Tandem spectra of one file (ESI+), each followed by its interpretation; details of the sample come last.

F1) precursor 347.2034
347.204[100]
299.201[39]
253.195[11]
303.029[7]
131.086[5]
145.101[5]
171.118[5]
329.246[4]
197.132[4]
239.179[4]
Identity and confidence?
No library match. Tentative formulas, best first: C21H31O2S+ (55% of fragment height). Losses from the precursor: CH4S to 299.201. Small ions: 171.118 C13H15+, 145.101 C11H13+, 131.086 C10H11+. Observed at 0.8 min.

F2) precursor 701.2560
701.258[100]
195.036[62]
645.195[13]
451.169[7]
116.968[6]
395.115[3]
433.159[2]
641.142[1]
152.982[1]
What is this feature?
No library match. Tentative formulas, best first: C42H36F3N4OS+ (95% of fragment height). Losses from the precursor: C4H8 to 645.195. Observed at 0.9 min.

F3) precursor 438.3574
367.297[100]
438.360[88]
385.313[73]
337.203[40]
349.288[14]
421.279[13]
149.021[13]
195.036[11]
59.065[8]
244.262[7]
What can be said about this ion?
The ion is C26H48NO4+. A better scan would help confirm this. Observed at 1.0 min.

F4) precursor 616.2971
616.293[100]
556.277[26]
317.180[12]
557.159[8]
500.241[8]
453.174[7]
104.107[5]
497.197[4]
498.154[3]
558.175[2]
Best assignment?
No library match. Formula: undetermined. Losses from the precursor: C2H4O2 to 556.277. Small ions: 104.107 C5H14NO+. Observed at 1.1 min.

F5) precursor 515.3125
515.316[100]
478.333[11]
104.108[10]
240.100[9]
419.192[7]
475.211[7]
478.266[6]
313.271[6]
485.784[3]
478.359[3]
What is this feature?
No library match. Formula: undetermined. Small ions: 104.108 C5H14NO+. Observed at 1.5 min.

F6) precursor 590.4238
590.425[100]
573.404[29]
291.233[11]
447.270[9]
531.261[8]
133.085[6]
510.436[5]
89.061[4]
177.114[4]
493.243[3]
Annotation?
Ion C31H60NO9+, likely [M+NH4]+ of C31H56O9; structure open. A better scan would help confirm this. Observed at 1.6 min.
Peaks: m/z 291.233 C19H31O2+; m/z 573.404 C31H57O9+ (NH3 lost); m/z 590.425 precursor
Chance of each structure for C31H56O9 [M+NH4]+: 0.12 CCCCCCC(C)(C)c1ccc(OCCOCCOCCOCCOCCOCCOCCOCCO)cc1; 0.11 CCCCCCCCCc1ccc(OCCOCCOCCOCCOCCOCCOCCOCCO)cc1; 0.77 something else

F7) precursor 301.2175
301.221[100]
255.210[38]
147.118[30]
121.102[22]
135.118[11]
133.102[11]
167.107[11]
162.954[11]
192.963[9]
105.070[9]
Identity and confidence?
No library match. Formula: undetermined. Small ions: 135.118 C10H15+, 133.102 C10H13+, 105.070 C8H9+. Observed at 1.8 min.

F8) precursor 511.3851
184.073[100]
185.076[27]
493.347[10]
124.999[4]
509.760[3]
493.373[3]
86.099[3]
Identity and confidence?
Ion C25H56N2O6P+, likely [M+NH4]+ of C25H52NO6P; structure open. Likely class: Glycerophospholipids. Observed at 1.8 min.
Peaks: m/z 184.073 C5H15NO4P+

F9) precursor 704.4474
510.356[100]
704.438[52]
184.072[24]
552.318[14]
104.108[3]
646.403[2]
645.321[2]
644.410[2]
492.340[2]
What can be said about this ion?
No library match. Tentative formulas, best first: C36H63N3NaO9+ (75% of fragment height). Observed at 1.9 min.

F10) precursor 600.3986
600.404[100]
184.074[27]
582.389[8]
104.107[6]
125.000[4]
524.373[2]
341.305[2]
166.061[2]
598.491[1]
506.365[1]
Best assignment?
A weak lead: LPC 24:4, C32H58NO7P, [M+H]+. Observed at 2.5 min.
Peaks: m/z 104.107 C5H14NO+; m/z 125.000 C2H6O4P+; m/z 184.074 C5H15NO4P+; m/z 341.305 C21H41O3+; m/z 524.373 C26H55NO7P+ (C6H4 lost); m/z 582.389 C32H57NO6P+ (H2O lost); m/z 600.404 precursor

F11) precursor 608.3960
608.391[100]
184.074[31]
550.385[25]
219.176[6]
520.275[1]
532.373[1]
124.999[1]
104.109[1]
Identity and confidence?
A weak lead: PC 22:1;O, C30H58NO9P, [M+H]+. Observed at 2.6 min.
Peaks: m/z 184.074 C5H15NO4P+; m/z 550.385 C28H57NO7P+ (C2H2O2 lost); m/z 608.391 precursor

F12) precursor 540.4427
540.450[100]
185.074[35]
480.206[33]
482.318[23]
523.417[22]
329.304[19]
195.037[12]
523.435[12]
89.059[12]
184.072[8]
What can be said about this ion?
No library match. Formula: undetermined. Losses from the precursor: NH3 to 523.417. Observed at 2.6 min.

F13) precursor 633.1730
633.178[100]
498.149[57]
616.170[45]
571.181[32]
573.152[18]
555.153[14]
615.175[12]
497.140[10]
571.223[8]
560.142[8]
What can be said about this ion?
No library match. Tentative formulas, best first: C30H34O13P+ (82% of fragment height). Losses from the precursor: C2H4O2 to 573.152. Observed at 2.6 min.

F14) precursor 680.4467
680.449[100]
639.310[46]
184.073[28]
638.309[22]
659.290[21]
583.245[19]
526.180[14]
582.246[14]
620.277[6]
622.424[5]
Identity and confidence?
Ion formula probably C34H67NO10P+. Observed at 2.6 min.

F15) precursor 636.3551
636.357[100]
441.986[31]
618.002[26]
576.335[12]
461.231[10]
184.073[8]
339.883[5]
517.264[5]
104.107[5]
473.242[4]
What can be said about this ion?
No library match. Formula: undetermined. Losses from the precursor: C2H4O2 to 576.335. Small ions: 104.107 C5H14NO+. Observed at 2.9 min.

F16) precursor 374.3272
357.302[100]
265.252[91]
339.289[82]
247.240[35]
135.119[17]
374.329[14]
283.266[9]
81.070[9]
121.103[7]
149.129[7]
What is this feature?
Probably MG 18:1, C21H40O4, as [M+NH4]+. Observed at 3.0 min.
Peaks: m/z 81.070 C6H9+; m/z 265.252 C18H33O+; m/z 339.289 C21H39O3+ (H2O + NH3 lost); m/z 357.302 C21H41O4+ (NH3 lost); m/z 374.329 precursor

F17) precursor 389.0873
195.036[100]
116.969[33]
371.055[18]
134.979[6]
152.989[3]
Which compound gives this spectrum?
Ion C18H15F2N4O2S+, likely [M+H]+ of C18H14F2N4O2S; structure open. Observed at 3.0 min.
Peaks: m/z 116.969 C3FNOS+•; m/z 371.055 C18H11F2N3O2S+•
Chance of each structure for C18H14F2N4O2S [M+H]+: 0.43 CCOc1ccc2nc(NC(=O)c3ccc4nc(C(F)F)[nH]c4c3)sc2c1; 0.57 something else

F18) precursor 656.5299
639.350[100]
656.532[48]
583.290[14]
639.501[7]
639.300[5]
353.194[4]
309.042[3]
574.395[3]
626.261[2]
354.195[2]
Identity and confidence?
Ion formula probably C34H74NO10+. Some main peaks are unassigned, so the spectrum may be mixed. Observed at 3.4 min.

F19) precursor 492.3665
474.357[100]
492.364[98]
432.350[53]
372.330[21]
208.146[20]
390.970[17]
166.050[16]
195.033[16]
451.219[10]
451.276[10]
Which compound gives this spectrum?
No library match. Tentative formulas, best first: C29H50NO5+ (54% of fragment height). The first would be C29H49NO5 as [M+H]+. Assuming C29H50NO5+: main product ions: 474.357 C29H48NO4+, 432.350 C27H46NO3+, 166.050 C8H8NO3+. Losses from the precursor: H2O to 474.357. Observed at 3.4 min.

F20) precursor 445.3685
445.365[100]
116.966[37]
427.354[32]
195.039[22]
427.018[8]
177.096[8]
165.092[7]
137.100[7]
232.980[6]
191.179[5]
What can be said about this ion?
The ion is C29H49O3+. A better scan would help confirm this. Observed at 3.4 min.

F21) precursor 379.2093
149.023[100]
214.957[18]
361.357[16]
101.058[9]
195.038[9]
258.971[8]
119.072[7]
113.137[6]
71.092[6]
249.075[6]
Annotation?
Ion formula probably C21H31O6+. Observed at 3.5 min.
Peaks: m/z 149.023 C8H5O3+; m/z 249.075 C13H13O5+

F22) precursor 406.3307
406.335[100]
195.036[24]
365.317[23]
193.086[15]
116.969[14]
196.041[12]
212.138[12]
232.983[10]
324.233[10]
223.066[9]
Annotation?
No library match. Formula: undetermined. Observed at 3.6 min.

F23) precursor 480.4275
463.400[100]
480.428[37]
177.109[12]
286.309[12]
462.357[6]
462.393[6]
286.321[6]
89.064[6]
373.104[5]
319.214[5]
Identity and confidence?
[M+NH4]+ of C26H54O6; a weak lead is 2-[2-[2-[2-(2-hexadecoxyethoxy)ethoxy]ethoxy]ethoxy]ethanol, CCCCCCCCCCCCCCCCOCCOCCOCCOCCOCCO or something close to it. Observed at 3.6 min.
Peaks: m/z 286.309 C18H40NO+; m/z 463.400 C26H55O6+ (NH3 lost); m/z 480.428 precursor
Chance of each structure for C26H54O6 [M+NH4]+: 0.51 2-[2-[2-[2-(2-hexadecoxyethoxy)ethoxy]ethoxy]ethoxy]ethanol, CCCCCCCCCCCCCCCCOCCOCCOCCOCCOCCO; 0.49 something else

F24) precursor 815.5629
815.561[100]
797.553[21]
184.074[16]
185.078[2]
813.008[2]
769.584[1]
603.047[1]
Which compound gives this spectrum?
Probably PC 36:4;O2, C44H80NO10P, as [M+H]+. What was isolated is the M+1 isotope of that ion. Observed at 3.7 min.

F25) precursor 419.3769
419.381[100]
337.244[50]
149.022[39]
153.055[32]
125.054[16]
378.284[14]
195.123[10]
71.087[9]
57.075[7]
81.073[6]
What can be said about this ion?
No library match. Formula: undetermined. Small ions: 153.055 C8H9O3+, 71.087 C5H11+. Observed at 3.7 min.

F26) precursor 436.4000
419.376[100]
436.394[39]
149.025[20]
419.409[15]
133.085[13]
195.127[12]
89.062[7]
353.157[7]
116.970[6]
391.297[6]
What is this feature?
Ion formula probably C24H54NO5+. A better scan would help confirm this. Observed at 3.7 min.

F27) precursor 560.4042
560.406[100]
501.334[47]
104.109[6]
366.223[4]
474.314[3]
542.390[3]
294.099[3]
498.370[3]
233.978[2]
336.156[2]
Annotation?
A weak lead: LPC O-20:0, C28H60NO6P, [M+Na]+. This ion alone may not settle the call. Observed at 3.8 min.
Peaks: m/z 336.156 C12H28NNaO6P+; m/z 501.334 C25H51NaO6P+ (C3H9N lost); m/z 560.406 precursor

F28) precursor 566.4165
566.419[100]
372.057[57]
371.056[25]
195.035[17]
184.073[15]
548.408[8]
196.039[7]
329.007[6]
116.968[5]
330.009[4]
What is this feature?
Ion formula probably C29H61NO7P+. Observed at 3.8 min.

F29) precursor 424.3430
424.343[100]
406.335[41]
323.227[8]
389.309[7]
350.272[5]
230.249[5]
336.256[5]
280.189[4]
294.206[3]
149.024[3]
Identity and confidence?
Ion formula probably C25H46NO4+. Observed at 3.8 min.

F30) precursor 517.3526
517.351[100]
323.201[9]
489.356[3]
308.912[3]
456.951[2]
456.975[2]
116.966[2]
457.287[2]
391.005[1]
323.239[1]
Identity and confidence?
Ion formula probably C29H50NaO6+. This ion alone may not settle the call. Observed at 3.9 min.

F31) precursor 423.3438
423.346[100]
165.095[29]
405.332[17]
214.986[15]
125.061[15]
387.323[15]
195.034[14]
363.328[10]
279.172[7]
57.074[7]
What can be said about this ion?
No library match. Formula: undetermined. Losses from the precursor: H2O to 405.332, 2 H2O to 387.323. Small ions: 125.061 C7H9O2+. Observed at 4.0 min.

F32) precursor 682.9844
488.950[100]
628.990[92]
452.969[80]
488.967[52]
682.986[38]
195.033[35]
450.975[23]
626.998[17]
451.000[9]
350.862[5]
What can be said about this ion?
Reads as inorganic or metal-containing ion. Observed at 4.1 min.

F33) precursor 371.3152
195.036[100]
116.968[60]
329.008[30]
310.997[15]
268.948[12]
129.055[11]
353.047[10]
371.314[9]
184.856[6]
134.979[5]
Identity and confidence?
Ion formula probably C22H43O4+. A better scan would help confirm this. Some main peaks are unassigned, so the spectrum may be mixed. Observed at 4.2 min.

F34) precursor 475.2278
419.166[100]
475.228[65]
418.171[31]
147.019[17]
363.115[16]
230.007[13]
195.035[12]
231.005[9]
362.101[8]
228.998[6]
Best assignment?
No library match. Tentative formulas, best first: C25H35N2O5S+ (85% of fragment height). Losses from the precursor: C4H8 to 419.166. Observed at 4.6 min.

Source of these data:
Organism listed for the study: Homo sapiens/Rattus norvegicus
Method: QTOF positive mode
Data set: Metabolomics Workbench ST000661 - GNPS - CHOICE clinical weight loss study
